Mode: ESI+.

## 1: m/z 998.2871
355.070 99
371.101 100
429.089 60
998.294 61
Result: Likely siloxane background ion.
